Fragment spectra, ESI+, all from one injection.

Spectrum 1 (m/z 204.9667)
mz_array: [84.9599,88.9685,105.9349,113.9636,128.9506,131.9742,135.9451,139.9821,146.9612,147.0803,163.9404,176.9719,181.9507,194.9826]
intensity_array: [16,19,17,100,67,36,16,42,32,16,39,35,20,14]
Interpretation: Reads as inorganic or metal-containing ion. Eluted at 6.4 min.

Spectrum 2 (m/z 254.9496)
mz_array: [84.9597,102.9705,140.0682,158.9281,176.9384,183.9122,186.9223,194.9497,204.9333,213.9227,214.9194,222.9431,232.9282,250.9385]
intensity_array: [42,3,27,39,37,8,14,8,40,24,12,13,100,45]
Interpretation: Reads as inorganic or metal-containing ion. Eluted at 6.6 min.

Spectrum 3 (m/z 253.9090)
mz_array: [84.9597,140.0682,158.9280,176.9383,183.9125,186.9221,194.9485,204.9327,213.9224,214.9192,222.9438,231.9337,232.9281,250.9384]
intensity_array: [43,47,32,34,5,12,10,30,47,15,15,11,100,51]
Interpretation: Reads as inorganic or metal-containing ion. Eluted at 6.7 min.

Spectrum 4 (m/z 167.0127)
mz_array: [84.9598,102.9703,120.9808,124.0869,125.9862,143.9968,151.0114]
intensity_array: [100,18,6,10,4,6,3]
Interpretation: Probably not a sample metabolite as such: calcium adduct ion, CaC5H7N2O2+. Eluted at 7.4 min.

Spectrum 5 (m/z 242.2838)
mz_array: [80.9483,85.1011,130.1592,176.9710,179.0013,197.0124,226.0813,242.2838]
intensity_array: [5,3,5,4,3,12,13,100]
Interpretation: The ion is C16H36N+. Eluted at 8.3 min.

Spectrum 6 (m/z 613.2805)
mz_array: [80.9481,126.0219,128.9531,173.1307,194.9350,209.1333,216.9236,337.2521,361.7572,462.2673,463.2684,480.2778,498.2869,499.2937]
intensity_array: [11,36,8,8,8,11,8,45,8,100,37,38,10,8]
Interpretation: Tentatively 3-Sulfocholyltaurine, CC(CCC(=O)NCCS(=O)(=O)O)C1CCC2C3C(O)CC4CC(OS(=O)(=O)O)CCC4(C)C3CC(O)C12C or a related isomer (C26H45NO10S2, [M+NH4]+). Class: Steroids and steroid derivatives. Eluted at 8.8 min.
Peaks: 126.0219 C2H8NO3S+; 462.2673 C22H40NO9+; 480.2778 C22H42NO10+
Structure candidates for C26H45NO10S2 [M+NH4]+, most likely first: 3-Sulfocholyltaurine, CC(CCC(=O)NCCS(=O)(=O)O)C1CCC2C3C(O)CC4CC(OS(=O)(=O)O)CCC4(C)C3CC(O)C12C: 14%; CC(CCC(=O)NCCS(=O)(=O)O)C1CCC2C3C(OS(=O)(=O)O)CC4CC(O)CCC4(C)C3CC(O)C12C: 14%; CC(CCC(=O)NCCS(=O)(=O)O)C1CCC2C3C(O)CC4CC(O)CCC4(C)C3CC(OS(=O)(=O)O)C12C (in silico): 3%; other: 69%

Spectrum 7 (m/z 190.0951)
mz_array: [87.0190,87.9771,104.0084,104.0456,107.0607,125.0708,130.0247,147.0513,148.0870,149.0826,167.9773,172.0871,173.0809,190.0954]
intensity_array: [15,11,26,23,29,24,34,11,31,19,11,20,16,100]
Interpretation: No annotation. Eluted at 8.9 min.

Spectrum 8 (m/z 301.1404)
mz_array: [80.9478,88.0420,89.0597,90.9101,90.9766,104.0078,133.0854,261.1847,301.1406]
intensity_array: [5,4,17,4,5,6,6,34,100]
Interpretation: Ion formula probably C13H21N2O6+. The call may need more than this one scan. Eluted at 9.0 min.

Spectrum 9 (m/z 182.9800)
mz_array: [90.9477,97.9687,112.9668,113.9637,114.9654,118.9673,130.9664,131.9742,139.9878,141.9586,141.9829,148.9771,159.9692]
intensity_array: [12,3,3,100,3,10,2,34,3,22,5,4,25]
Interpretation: Reads as inorganic or metal-containing ion. Eluted at 9.1 min.

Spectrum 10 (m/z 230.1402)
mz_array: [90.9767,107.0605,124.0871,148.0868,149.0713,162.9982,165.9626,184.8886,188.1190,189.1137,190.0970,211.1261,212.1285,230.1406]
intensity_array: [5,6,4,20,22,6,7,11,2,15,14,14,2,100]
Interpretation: Ion formula probably C12H16N5+. A better scan would help confirm this. Eluted at 9.2 min.

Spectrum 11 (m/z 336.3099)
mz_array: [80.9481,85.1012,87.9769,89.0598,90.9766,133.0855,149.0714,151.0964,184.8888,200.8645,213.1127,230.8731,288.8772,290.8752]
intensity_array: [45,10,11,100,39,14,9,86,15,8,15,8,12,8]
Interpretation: Tentatively Triethylene Glycol Monododecyl Ether, CCCCCCCCCCCCOCCOCCOCCO or a related isomer (C18H38O4, [M+NH4]+). A better scan would help confirm this. Eluted at 9.2 min.
Peaks: 85.1012 C6H13+; 151.0964 C6H15O4+
Structure candidates for C18H38O4 [M+NH4]+, most likely first: Triethylene Glycol Monododecyl Ether, CCCCCCCCCCCCOCCOCCOCCO: 66%; 2-[2-[2-(10-methylundecoxy)ethoxy]ethoxy]ethanol, CC(C)CCCCCCCCCOCCOCCOCCO: 5%; 2-[2-[2-(3-methylundecoxy)ethoxy]ethoxy]ethanol, CCCCCCCCC(C)CCOCCOCCOCCO: 4%; 2-[2-[2-(9-methylundecoxy)ethoxy]ethoxy]ethanol, CCC(C)CCCCCCCCOCCOCCOCCO: 4%; 2-[2-[2-(5-methylundecoxy)ethoxy]ethoxy]ethanol, CCCCCCC(C)CCCCOCCOCCOCCO: 3%; other: 18%

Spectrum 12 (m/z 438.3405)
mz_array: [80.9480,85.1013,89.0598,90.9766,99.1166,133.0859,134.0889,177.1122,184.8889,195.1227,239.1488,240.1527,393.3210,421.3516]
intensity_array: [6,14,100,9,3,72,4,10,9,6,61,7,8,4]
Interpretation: Ion formula probably C22H48NO7+. Eluted at 9.3 min.
Peaks: 85.1013 C6H13+; 89.0598 C4H9O2+; 133.0859 C6H13O3+; 177.1122 C8H17O4+; 195.1227 C8H19O5+; 239.1488 C10H23O6+; 393.3210 C21H45O6+ (CH3NO lost)

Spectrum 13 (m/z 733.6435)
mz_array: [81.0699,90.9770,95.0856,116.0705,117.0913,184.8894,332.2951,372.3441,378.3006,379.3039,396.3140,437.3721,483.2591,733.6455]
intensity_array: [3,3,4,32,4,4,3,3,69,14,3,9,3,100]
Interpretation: No confident match or formula. Eluted at 9.4 min.

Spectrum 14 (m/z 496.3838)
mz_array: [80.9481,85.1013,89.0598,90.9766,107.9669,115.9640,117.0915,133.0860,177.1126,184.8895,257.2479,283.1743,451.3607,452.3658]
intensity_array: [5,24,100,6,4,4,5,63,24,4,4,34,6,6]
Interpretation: Ion C25H54NO8+, likely [M+NH4]+ of C25H50O8; structure open. Eluted at 9.4 min.
Peaks: 85.1013 C6H13+; 89.0598 C4H9O2+; 117.0915 C6H13O2+; 133.0860 C6H13O3+; 177.1126 C8H17O4+; 257.2479 C16H33O2+; 283.1743 C12H27O7+; 451.3607 C24H51O7+ (CH3NO lost)
Structure candidates for C25H50O8 [M+NH4]+, most likely first: CCCCCCCCCCCCOCCOCCOCCOCCOCCOCCOC=O (in silico): 16%; other: 84%

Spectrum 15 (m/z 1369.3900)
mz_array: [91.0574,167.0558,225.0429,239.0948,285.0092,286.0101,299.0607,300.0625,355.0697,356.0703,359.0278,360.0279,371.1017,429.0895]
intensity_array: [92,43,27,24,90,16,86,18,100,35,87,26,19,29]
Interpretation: Reads as siloxane background ion. Eluted at 9.5 min.

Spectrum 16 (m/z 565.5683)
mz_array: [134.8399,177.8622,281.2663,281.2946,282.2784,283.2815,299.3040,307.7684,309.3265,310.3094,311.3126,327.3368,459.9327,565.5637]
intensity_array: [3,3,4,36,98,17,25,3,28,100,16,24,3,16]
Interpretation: Tentatively N-[2-(hexadecanoylamino)ethyl]octadecanamide, CCCCCCCCCCCCCCCCCC(=O)NCCNC(=O)CCCCCCCCCCCCCCC or a related isomer (C36H72N2O2, [M+H]+). Class: Fatty Acyls. Eluted at 9.6 min.
Peaks: 281.2946 C18H37N2+; 282.2784 C18H36NO+; 299.3040 C18H39N2O+; 309.3265 C20H41N2+; 310.3094 C20H40NO+; 327.3368 C20H43N2O+; 565.5637 precursor
Structure candidates for C36H72N2O2 [M+H]+, most likely first: N-[2-(hexadecanoylamino)ethyl]octadecanamide, CCCCCCCCCCCCCCCCCC(=O)NCCNC(=O)CCCCCCCCCCCCCCC: 43%; other: 57%

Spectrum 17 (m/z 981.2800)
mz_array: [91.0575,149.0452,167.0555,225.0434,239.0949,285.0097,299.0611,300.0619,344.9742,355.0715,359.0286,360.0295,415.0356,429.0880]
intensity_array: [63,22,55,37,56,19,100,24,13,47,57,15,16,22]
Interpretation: Reads as siloxane background ion. Eluted at 9.7 min.

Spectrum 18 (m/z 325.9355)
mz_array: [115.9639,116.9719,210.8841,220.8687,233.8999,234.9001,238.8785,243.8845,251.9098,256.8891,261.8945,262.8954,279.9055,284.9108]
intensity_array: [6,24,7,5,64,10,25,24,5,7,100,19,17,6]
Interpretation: Reads as inorganic or metal-containing ion. Eluted at 9.7 min.

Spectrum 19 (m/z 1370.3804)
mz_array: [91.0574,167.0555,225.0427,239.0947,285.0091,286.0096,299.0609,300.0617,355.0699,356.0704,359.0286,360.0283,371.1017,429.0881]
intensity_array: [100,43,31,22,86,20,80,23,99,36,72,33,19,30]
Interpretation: Reads as siloxane background ion. Eluted at 9.7 min.

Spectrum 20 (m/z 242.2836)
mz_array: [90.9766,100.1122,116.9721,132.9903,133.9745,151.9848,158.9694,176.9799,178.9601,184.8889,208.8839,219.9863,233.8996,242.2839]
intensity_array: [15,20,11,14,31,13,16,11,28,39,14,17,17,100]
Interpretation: Ion formula probably C16H36N+. Some main peaks are unassigned, so the spectrum may be mixed. Eluted at 9.8 min.

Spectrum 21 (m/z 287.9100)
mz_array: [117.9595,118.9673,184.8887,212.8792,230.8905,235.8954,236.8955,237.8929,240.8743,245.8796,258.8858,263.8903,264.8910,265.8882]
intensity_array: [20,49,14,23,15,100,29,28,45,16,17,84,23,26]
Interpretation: Reads as inorganic or metal-containing ion. Eluted at 9.8 min.

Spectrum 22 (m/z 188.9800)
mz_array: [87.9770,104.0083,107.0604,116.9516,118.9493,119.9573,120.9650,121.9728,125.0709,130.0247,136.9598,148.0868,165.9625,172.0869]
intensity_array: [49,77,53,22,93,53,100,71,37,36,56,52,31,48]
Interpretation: No confident match or formula. Eluted at 9.8 min.

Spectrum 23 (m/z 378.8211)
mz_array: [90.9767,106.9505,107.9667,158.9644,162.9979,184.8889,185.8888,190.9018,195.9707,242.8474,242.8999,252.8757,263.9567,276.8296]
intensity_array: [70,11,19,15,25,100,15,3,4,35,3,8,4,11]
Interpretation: Reads as inorganic or metal-containing ion. Eluted at 9.8 min.

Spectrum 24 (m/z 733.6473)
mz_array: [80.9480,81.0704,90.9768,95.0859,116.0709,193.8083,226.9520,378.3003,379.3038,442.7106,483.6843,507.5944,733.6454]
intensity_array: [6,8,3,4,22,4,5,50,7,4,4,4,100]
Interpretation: Not annotated. Eluted at 9.9 min.

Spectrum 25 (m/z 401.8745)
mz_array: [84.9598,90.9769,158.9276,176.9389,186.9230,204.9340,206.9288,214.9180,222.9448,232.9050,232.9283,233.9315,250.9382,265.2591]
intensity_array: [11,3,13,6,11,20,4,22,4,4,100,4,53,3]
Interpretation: Reads as inorganic or metal-containing ion. Eluted at 10.2 min.

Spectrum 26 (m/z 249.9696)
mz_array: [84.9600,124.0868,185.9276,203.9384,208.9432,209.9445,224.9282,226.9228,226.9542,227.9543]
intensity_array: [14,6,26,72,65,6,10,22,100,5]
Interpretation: Reads as inorganic or metal-containing ion. Eluted at 10.4 min.

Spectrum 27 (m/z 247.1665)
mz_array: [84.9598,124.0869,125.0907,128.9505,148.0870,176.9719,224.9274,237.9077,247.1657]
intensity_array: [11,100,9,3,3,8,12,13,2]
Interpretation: Ion formula probably C12H19N6+. Eluted at 10.5 min.
Peaks: 124.0869 C6H10N3+; 247.1657 precursor

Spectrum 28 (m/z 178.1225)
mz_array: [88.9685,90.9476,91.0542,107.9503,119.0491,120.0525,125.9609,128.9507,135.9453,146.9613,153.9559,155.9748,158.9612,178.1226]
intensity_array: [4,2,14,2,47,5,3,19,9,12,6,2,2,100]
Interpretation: [M]+ of C11H16NO, probably trimethyl(phenacyl)azanium, C[N+](C)(C)CC(=O)c1ccccc1. A better scan would help confirm this. Eluted at 11.0 min.
Peaks: 91.0542 C7H7+ (C4H9NO lost); 119.0491 C8H7O+ (C3H9N lost); 178.1226 precursor
Structure candidates for C11H16NO [M]+, most likely first: trimethyl(phenacyl)azanium, C[N+](C)(C)CC(=O)c1ccccc1: 72%; other: 28%

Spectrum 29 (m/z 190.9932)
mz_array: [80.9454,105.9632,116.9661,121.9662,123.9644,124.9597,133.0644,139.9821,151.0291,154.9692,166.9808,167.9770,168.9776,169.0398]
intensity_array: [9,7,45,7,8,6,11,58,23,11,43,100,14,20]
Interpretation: Reads as inorganic or metal-containing ion. Eluted at 11.3 min.

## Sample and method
Instrument: Q Exactive
Study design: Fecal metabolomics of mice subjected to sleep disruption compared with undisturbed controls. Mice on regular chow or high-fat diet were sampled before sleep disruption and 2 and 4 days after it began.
Run type: blank
Title: ONR MouseStudy
